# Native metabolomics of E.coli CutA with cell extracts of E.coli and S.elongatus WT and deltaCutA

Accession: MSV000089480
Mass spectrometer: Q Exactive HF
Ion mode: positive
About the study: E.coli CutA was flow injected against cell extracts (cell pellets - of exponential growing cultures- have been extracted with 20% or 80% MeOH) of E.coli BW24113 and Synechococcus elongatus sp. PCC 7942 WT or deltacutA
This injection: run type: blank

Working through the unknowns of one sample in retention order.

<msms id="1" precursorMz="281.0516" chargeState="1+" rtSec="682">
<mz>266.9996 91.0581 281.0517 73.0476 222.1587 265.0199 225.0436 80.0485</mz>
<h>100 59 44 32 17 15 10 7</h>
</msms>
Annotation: Likely siloxane background ion.

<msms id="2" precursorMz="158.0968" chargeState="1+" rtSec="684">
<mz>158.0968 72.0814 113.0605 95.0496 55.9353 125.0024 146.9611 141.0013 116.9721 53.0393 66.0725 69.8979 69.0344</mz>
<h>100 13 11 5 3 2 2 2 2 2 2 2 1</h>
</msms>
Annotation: Best ion formula, uncertain: C11H12N+. Possibly formed in the source.

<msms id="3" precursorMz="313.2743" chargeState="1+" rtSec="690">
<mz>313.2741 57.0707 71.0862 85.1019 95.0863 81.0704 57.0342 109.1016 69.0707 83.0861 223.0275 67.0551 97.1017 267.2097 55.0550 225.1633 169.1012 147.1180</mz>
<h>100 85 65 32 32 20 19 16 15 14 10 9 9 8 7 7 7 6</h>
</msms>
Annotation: Likely the lipid MG 16:0 (C19H38O4, [M+H-H2O]+).
Fragment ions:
- 55.0550 = C4H7+
- 57.0342 = C3H5O+
- 57.0707 = C4H9+
- 67.0551 = C5H7+
- 69.0707 = C5H9+
- 71.0862 = C5H11+
- 81.0704 = C6H9+
- 83.0861 = C6H11+
- 85.1019 = C6H13+
- 95.0863 = C7H11+
- 97.1017 = C7H13+
- 109.1016 = C8H13+
- 147.1180 = C11H15+
- 313.2741 = precursor

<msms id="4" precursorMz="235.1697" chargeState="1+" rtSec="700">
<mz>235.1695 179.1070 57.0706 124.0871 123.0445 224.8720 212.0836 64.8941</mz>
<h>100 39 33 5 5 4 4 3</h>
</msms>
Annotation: [M+H]+ of C15H22O2, probably 3,5-Ditert-butyl-4-hydroxybenzaldehyde, CC(C)(C)c1cc(C=O)cc(C(C)(C)C)c1O.
Fragment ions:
- 57.0706 = C4H9+ (*C(C)(C)C)
- 123.0445 = C7H7O2+
- 179.1070 = C11H15O2+ (*c1cc(C=O)cc(C(C)(C)C)c1O)
- 235.1695 = precursor
Chance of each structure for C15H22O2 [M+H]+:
- 3,5-Ditert-butyl-4-hydroxybenzaldehyde, CC(C)(C)c1cc(C=O)cc(C(C)(C)C)c1O 87%
- 3,5-Di-tert-butylsalicylaldehyde, CC(C)(C)c1cc(C=O)c(O)c(C(C)(C)C)c1 6%
- none of these 7%

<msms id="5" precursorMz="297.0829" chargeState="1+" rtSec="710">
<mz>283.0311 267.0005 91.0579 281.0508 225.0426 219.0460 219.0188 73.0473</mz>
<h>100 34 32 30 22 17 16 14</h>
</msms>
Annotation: Reads as iron adduct ion (FeC10H25O4S+).

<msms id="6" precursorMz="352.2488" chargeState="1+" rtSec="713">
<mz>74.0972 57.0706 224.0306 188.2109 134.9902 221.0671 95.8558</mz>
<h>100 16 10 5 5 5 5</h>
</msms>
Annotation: Best ion formula, uncertain: C20H34NO4+.
Fragment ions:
- 57.0706 = C4H9+
- 74.0972 = C4H12N+

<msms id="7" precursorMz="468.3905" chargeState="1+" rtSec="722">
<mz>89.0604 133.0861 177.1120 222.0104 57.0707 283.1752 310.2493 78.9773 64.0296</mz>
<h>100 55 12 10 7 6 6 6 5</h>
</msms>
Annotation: Likely formula C24H50O7 ([M+NH4]+, ion C24H54NO7+).
Fragment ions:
- 57.0707 = C4H9+
- 283.1752 = C12H27O7+
Chance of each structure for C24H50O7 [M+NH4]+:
- Hexaethylene glycol monododecyl ether, CCCCCCCCCCCCOCCOCCOCCOCCOCCOCCO 15%
- CCCCCCCCCCC(C)OCCOCCOCCOCCOCCOCCO (in silico) 5%
- CCCCCCCC(CCCC)OCCOCCOCCOCCOCCOCCO 4%
- none of these 76%

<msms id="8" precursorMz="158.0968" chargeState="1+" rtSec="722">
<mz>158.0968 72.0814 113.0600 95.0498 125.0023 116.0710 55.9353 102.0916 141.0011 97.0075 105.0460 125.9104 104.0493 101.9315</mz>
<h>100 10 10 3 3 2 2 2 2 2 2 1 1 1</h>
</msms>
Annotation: Best ion formula, uncertain: C11H12N+. Possibly formed in the source.

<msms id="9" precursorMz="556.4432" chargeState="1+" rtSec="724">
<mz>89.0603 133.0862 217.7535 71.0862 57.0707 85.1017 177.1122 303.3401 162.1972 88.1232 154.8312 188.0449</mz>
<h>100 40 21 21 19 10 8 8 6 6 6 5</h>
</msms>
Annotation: [M+NH4]+ of C28H58O9; a weak lead is Octaethylene glycol monododecyl ether, CCCCCCCCCCCCOCCOCCOCCOCCOCCOCCOCCOCCO or something close to it.
Fragment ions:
- 57.0707 = C4H9+
- 71.0862 = C5H11+
- 85.1017 = C6H13+
- 89.0603 = C4H9O2+
- 133.0862 = C6H13O3+
- 177.1122 = C8H17O4+
Chance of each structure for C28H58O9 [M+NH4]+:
- Octaethylene glycol monododecyl ether, CCCCCCCCCCCCOCCOCCOCCOCCOCCOCCOCCOCCO 55%
- none of these 45%

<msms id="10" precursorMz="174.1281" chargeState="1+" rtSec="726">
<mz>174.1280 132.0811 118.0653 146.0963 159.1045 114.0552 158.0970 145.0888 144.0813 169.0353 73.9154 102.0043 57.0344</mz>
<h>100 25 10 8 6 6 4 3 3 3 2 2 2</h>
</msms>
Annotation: [M+H]+ of C12H15N, probably 2,2,4-Trimethyl-1,2-dihydroquinoline, CC1=CC(C)(C)Nc2ccccc21.
Fragment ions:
- 118.0653 = C8H8N+
- 132.0811 = C9H10N+
- 144.0813 = C10H10N+
- 145.0888 = C10H11N+•
- 146.0963 = C10H12N+
- 158.0970 = C11H12N+
- 159.1045 = C11H13N+•
- 174.1280 = precursor
Chance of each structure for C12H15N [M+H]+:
- 2,2,4-Trimethyl-1,2-dihydroquinoline, CC1=CC(C)(C)Nc2ccccc21 84%
- none of these 16%

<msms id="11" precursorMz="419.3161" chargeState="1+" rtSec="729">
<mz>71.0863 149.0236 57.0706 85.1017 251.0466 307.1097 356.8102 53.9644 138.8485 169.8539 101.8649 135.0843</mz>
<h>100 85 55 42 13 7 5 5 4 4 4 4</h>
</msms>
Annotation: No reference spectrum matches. No confident formula. Low-mass fragments fit 149.0236 C8H5O3+, 85.1017 C6H13+. Often a marker: 149.0236 (phthalate); isomers are possible.

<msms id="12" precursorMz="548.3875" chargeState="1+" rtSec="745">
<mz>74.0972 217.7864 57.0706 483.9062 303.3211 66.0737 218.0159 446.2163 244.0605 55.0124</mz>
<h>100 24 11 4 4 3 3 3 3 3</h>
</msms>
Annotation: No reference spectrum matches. No confident formula. Low-mass fragments fit 74.0972 C4H12N+, 57.0706 C4H9+.

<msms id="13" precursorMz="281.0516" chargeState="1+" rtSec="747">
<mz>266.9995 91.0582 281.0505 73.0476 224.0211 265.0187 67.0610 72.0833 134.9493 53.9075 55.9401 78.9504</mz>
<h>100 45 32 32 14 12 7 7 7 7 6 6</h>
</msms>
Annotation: Likely siloxane background ion.

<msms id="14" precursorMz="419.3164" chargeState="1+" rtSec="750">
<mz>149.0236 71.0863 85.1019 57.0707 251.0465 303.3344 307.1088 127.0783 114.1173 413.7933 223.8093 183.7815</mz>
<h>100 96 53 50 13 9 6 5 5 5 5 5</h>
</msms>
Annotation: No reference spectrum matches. Candidate ion formulas, none certain: C26H43O4+ 0.89. If right, neutral C26H42O4, [M+H]+. Assuming C26H43O4+: main product ions: 149.0236 C8H5O3+, 85.1019 C6H13+, 71.0863 C5H11+, 57.0707 C4H9+.

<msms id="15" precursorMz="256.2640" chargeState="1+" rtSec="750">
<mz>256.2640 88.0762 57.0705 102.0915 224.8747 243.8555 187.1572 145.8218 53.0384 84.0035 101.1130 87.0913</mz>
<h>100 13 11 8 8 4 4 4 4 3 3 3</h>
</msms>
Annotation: [M+H]+ of C16H33NO; a weak lead is 4-Dodecylmorpholine, CCCCCCCCCCCCN1CCOCC1 or something close to it.
Fragment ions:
- 53.0384 = C4H5+
- 57.0705 = C4H9+
- 88.0762 = C4H10NO+
- 102.0915 = C5H12NO+
- 256.2640 = precursor
Chance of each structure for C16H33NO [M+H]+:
- 4-Dodecylmorpholine, CCCCCCCCCCCCN1CCOCC1 57%
- none of these 43%

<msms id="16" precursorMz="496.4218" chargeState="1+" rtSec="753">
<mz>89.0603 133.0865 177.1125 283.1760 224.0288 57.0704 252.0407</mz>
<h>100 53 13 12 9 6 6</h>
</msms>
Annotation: Likely formula C26H54O7 ([M+NH4]+, ion C26H58NO7+). Likely class: Organooxygen compounds.
Fragment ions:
- 57.0704 = C4H9+
- 283.1760 = C12H27O7+
Chance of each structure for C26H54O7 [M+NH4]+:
- 3,6,9,12,15,18-Hexaoxadotriacontan-1-ol, CCCCCCCCCCCCCCOCCOCCOCCOCCOCCOCCO 30%
- CCCCCCCCCCCCC(C)OCCOCCOCCOCCOCCOCCO (in silico) 7%
- none of these 63%

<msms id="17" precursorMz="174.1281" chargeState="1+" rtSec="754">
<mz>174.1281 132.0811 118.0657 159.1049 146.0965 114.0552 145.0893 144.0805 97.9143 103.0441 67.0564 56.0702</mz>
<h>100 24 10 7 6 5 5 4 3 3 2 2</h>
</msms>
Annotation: [M+H]+ of C12H15N, probably 2,2,4-Trimethyl-1,2-dihydroquinoline, CC1=CC(C)(C)Nc2ccccc21.
Fragment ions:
- 118.0657 = C8H8N+
- 132.0811 = C9H10N+
- 144.0805 = C10H10N+
- 145.0893 = C10H11N+•
- 146.0965 = C10H12N+
- 159.1049 = C11H13N+•
- 174.1281 = precursor
Chance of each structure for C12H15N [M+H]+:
- 2,2,4-Trimethyl-1,2-dihydroquinoline, CC1=CC(C)(C)Nc2ccccc21 83%
- none of these 17%

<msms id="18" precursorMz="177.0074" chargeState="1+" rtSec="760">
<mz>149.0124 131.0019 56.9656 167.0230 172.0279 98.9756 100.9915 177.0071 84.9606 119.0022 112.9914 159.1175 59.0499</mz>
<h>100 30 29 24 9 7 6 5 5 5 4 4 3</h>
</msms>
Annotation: Reads as calcium adduct ion (CaC4H9O5+).

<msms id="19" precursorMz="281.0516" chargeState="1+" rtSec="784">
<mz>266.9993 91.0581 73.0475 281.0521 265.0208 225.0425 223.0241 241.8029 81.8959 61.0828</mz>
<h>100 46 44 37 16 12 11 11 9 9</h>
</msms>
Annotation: Likely siloxane background ion.

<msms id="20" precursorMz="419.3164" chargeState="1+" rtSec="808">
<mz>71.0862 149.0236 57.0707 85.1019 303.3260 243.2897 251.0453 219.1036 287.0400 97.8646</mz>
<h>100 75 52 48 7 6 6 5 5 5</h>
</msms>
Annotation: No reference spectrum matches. No confident formula. Low-mass fragments fit 149.0236 C8H5O3+, 85.1019 C6H13+, 71.0862 C5H11+. Often a marker: 149.0236 (phthalate); isomers are possible.

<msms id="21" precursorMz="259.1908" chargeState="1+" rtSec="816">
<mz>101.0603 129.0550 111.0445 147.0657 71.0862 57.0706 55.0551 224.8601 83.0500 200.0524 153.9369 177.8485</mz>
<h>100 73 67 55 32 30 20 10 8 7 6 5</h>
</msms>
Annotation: [M+H]+ of C14H26O4; probably Mono(2-ethylhexyl) adipate, CCCCC(CC)COC(=O)CCCCC(=O)O or a near isomer.
Fragment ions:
- 55.0551 = C4H7+
- 57.0706 = C4H9+
- 71.0862 = C5H11+
- 83.0500 = C5H7O+
- 101.0603 = C5H9O2+
- 111.0445 = C6H7O2+
- 129.0550 = C6H9O3+
- 147.0657 = C6H11O4+
Chance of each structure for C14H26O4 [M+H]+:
- Mono(2-ethylhexyl) adipate, CCCCC(CC)COC(=O)CCCCC(=O)O 40%
- Diisobutyl adipate, CC(C)COC(=O)CCCCC(=O)OCC(C)C 4%
- none of these 56%

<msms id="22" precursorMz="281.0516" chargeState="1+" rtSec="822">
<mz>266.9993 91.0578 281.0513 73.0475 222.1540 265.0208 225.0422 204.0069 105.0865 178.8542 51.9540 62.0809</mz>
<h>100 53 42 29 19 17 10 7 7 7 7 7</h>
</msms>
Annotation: Likely siloxane background ion.

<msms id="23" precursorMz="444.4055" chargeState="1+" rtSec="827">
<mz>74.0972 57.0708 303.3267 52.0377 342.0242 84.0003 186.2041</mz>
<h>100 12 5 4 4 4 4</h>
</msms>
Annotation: The ion is C26H54NO4+. This scan alone may not settle the call.
Fragment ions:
- 57.0708 = C4H9+
- 74.0972 = C4H12N+
Chance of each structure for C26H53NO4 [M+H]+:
- (1-hydroxy-3-octadecoxypropan-2-yl) N-butylcarbamate, CCCCCCCCCCCCCCCCCCOCC(CO)OC(=O)NCCCC 10%
- none of these 90%

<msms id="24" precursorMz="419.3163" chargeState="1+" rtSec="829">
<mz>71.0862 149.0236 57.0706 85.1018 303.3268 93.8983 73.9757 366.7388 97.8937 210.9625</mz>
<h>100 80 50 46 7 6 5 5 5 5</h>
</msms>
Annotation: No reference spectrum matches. No confident formula. Low-mass fragments fit 85.1018 C6H13+, 71.0862 C5H11+.

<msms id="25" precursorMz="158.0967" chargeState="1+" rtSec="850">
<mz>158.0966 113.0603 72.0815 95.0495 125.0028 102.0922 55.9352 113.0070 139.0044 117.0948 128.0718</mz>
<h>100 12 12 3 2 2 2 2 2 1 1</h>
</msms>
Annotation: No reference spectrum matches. No confident formula.
